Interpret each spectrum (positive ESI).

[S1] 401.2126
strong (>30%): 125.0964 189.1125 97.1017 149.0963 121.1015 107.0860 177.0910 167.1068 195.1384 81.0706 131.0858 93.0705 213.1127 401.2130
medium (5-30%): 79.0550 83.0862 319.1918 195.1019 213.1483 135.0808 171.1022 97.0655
Low-mass fragments fit 131.0858 C10H11+, 121.1015 C9H13+, 107.0860 C8H11+, 97.1017 C7H13+, 97.0655 C6H9O+, 93.0705 C7H9+, 83.0862 C6H11+, 81.0706 C6H9+, 79.0550 C6H7+. It comes off at 387 s.

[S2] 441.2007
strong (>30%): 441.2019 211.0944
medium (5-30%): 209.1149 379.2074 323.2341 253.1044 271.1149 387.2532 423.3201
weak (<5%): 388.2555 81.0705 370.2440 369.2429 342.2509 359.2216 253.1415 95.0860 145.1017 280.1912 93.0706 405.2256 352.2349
Low-mass fragments fit 145.1017 C11H13+, 95.0860 C7H11+, 93.0706 C7H9+, 81.0705 C6H9+. It comes off at 389 s.

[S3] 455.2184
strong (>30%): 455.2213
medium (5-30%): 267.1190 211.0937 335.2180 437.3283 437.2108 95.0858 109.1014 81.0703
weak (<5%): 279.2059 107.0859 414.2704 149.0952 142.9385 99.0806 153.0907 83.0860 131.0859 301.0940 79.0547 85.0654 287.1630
Low-mass fragments fit 131.0859 C10H11+, 109.1014 C8H13+, 107.0859 C8H11+, 95.0858 C7H11+, 85.0654 C5H9O+, 83.0860 C6H11+, 81.0703 C6H9+, 79.0547 C6H7+. It comes off at 392 s.

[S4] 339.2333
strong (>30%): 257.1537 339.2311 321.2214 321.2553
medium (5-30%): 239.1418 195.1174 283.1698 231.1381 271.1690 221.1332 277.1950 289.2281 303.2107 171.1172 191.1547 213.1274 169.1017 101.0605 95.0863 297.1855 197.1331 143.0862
Best ion formula, uncertain: C23H31O2+. It comes off at 384 s.
Assigned peaks: 95.0863 C7H11+; 101.0605 C5H9O2+; 143.0862 C11H11+; 169.1017 C13H13+; 171.1172 C13H15+; 195.1174 C15H15+; 197.1331 C15H17+; 213.1274 C15H17O+; 221.1332 C17H17+; 231.1381 C15H19O2+; 257.1537 C17H21O2+; 271.1690 C18H23O2+; 277.1950 C21H25+; 283.1698 C19H23O2+; 297.1855 C20H25O2+; 303.2107 C23H27+; 321.2214 C23H29O+; 339.2311 C23H31O2+ (precursor)

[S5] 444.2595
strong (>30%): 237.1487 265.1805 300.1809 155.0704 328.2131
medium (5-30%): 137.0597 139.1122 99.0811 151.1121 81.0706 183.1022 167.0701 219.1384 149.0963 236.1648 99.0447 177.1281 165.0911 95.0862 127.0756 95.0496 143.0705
Ranked ion formulas (unconfirmed): C22H38NO8+, score 0.81. If C22H38NO8+: assigned ions: 328.2131 C17H30NO5+, 300.1809 C15H26NO5+, 265.1805 C16H25O3+, 237.1487 C14H21O3+, 236.1648 C14H22NO2+, 219.1384 C14H19O2+, 183.1022 C10H15O3+, 177.1281 C12H17O+, 167.0701 C9H11O3+, 165.0911 C10H13O2+, 155.0704 C8H11O3+, 151.1121 C10H15O+, 149.0963 C10H13O+, 143.0705 C7H11O3+, 139.1122 C9H15O+, 137.0597 C8H9O2+, 127.0756 C7H11O2+, 99.0811 C6H11O+, 99.0447 C5H7O2+, 95.0862 C7H11+, 95.0496 C6H7O+, 81.0706 C6H9+. It comes off at 393 s.

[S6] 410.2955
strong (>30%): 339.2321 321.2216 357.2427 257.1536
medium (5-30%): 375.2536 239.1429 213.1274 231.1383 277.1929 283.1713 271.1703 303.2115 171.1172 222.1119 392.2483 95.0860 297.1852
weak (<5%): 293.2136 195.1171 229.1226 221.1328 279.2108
Low-mass fragments fit 171.1172 C13H15+, 95.0860 C7H11+. It comes off at 384 s.

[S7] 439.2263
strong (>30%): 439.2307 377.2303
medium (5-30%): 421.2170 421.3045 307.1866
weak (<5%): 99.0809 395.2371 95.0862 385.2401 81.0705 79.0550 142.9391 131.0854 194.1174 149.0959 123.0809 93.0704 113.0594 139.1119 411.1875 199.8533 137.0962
Precursor loses H2O to 421.2170, CO2 to 395.2371. Low-mass fragments fit 131.0854 C10H11+, 123.0809 C8H11O+, 99.0809 C6H11O+, 95.0862 C7H11+, 93.0704 C7H9+, 81.0705 C6H9+, 79.0550 C6H7+. It comes off at 393 s.

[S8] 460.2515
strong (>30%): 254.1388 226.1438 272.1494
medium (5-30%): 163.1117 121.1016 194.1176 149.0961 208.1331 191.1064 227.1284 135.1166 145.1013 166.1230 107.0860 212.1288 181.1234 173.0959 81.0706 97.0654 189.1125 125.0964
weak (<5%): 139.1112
Low-mass fragments fit 145.1013 C11H13+, 135.1166 C10H15+, 121.1016 C9H13+, 107.0860 C8H11+, 97.0654 C6H9O+, 81.0706 C6H9+. It comes off at 387 s.

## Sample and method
Organism: Mus musculus
Mass spectrometer: Q Exactive
Preparation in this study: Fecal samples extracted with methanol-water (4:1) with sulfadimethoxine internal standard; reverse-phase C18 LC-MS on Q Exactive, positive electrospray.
This injection: health: healthy; method: C18 reverse phase, positive ESI, Q Exactive; material: feces; extract: methanol-water (4:1)
Title: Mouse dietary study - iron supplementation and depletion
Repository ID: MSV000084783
